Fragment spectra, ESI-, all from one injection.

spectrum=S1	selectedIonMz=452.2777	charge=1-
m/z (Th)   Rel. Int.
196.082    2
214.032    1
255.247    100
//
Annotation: Tentative composition C21H43NO7P-. A better scan would help confirm this. Observed at 5072 s. Energy setting: 35.

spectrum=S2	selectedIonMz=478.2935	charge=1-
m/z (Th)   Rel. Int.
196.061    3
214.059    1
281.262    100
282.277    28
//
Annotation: Tentative composition C23H45NO7P-. A better scan would help confirm this. Observed at 5187 s. Energy setting: 35.

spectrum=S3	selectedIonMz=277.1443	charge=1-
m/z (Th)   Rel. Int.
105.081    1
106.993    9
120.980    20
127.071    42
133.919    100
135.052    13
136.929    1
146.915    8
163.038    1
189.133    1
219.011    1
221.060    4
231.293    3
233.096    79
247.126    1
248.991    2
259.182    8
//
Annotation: Tentative composition C16H21O4-. A better scan would help confirm this. Some main peaks are unassigned, so the spectrum may be mixed. Observed at 5116 s. Energy setting: 35.

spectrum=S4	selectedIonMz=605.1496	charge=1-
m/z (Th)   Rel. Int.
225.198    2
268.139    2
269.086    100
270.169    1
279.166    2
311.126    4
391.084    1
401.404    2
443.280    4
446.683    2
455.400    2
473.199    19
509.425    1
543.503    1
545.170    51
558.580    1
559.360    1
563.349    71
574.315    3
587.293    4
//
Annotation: Composition C28H29O15-; not identified further. A better scan would help confirm this. Observed at 5177 s. Energy setting: 35.

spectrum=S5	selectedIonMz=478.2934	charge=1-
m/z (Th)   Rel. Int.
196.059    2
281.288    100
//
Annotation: Tentative composition C23H45NO7P-. A better scan would help confirm this. Observed at 5211 s. Energy setting: 35.

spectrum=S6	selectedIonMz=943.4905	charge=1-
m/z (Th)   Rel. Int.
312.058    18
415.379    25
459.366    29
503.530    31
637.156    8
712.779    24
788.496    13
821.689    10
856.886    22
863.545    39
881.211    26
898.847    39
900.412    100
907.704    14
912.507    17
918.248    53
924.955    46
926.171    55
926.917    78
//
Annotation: Tentative composition C47H75O19-. A better scan would help confirm this. Some main peaks are unassigned, so the spectrum may be mixed. Observed at 5240 s. Energy setting: 35.

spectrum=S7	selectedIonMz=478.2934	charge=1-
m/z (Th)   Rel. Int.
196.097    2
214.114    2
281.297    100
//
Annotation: Tentative composition C23H45NO7P-. A better scan would help confirm this. Observed at 5216 s. Energy setting: 35.

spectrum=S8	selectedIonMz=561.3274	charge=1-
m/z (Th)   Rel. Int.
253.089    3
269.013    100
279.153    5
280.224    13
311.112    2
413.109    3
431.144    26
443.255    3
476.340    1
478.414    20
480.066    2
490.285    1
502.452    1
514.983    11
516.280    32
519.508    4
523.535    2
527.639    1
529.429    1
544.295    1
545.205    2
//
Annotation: Formula candidates: C23H54N4O5PS2-, score 0.16. Observed at 5214 s. Energy setting: 35.

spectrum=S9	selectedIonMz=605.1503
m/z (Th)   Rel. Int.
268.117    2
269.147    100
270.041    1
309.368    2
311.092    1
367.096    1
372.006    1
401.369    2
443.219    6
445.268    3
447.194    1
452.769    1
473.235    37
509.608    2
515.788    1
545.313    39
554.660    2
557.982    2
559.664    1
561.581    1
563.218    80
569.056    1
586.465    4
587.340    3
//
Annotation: Composition C28H29O15-; not identified further. A better scan would help confirm this. Some main peaks are unassigned, so the spectrum may be mixed. Observed at 5118 s. Energy setting: 35.

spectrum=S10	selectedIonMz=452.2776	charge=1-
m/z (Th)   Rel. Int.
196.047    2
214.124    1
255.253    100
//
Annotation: Tentative composition C21H43NO7P-. A better scan would help confirm this. Observed at 5069 s. Energy setting: 35.

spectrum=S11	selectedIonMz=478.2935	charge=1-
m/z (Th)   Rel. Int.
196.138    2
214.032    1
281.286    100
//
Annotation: A weak lead: LPE 18:1, C23H46NO7P, [M-H]-. A better scan would help confirm this. Estimated probability 0.61. Observed at 5213 s. Energy setting: 35.
Peaks: 281.286 = C19H37O-

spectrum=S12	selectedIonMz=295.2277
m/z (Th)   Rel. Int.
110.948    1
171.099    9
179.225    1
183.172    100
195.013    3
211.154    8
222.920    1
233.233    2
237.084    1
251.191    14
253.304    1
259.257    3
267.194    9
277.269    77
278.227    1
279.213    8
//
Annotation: Tentative composition C18H31O3-. Some main peaks are unassigned, so the spectrum may be mixed. Observed at 5226 s. Energy setting: 35.

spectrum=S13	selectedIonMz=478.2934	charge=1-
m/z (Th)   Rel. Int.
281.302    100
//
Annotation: Tentative composition C23H45NO7P-. A better scan would help confirm this. Some main peaks are unassigned, so the spectrum may be mixed. Observed at 5179 s. Energy setting: 35.

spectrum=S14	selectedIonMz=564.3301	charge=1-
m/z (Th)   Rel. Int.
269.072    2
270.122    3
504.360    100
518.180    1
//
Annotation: Tentative composition C27H51NO9P-. A better scan would help confirm this. Some main peaks are unassigned, so the spectrum may be mixed. Observed at 5131 s. Energy setting: 35.

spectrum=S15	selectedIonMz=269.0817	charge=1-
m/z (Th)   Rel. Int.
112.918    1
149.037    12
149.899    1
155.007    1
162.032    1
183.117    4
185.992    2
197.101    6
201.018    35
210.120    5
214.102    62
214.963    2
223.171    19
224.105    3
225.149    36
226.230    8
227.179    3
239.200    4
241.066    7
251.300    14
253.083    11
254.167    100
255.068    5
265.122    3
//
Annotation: Tentative composition C16H13O4-. Some main peaks are unassigned, so the spectrum may be mixed. Observed at 5201 s. Energy setting: 35.

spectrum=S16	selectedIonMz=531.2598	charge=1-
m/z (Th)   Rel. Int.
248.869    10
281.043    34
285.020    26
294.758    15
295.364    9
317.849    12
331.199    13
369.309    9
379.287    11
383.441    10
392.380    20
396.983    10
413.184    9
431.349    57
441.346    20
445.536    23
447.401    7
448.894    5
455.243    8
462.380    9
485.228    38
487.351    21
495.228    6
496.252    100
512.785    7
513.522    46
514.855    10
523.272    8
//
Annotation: Tentative composition C29H39O9-. Some main peaks are unassigned, so the spectrum may be mixed. Observed at 5238 s. Energy setting: 35.

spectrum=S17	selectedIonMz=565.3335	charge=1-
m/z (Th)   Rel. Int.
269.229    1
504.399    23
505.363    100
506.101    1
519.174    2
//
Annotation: Tentative composition C27H51NO9P-. The selected precursor is its M+1 isotope peak. Observed at 5134 s. Energy setting: 35.

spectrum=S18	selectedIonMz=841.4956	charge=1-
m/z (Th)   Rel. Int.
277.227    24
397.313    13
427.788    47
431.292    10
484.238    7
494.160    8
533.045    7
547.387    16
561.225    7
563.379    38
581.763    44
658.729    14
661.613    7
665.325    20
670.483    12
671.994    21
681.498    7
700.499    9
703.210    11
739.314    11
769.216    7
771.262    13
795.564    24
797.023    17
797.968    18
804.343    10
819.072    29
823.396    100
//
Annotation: Tentative composition C44H73O15-. A better scan would help confirm this. Some main peaks are unassigned, so the spectrum may be mixed. Observed at 5159 s. Energy setting: 35.

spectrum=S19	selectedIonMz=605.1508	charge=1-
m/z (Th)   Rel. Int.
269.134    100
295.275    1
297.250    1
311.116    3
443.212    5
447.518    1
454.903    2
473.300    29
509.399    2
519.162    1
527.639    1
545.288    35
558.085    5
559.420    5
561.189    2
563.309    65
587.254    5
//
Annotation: Tentative composition C28H29O15-. A better scan would help confirm this. Some main peaks are unassigned, so the spectrum may be mixed. Observed at 5212 s. Energy setting: 35.

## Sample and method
Listed for the study as a whole: Petroselinum crispum, blank sample
Mass spectrometer: LTQ-FT (Thermo Fisher Scientific)
This injection: organism: Petroselinum crispum; tissue: shoot; treatment: cultivation shelf grown, 34S labeled
Project: LC-MS analysis of parsley
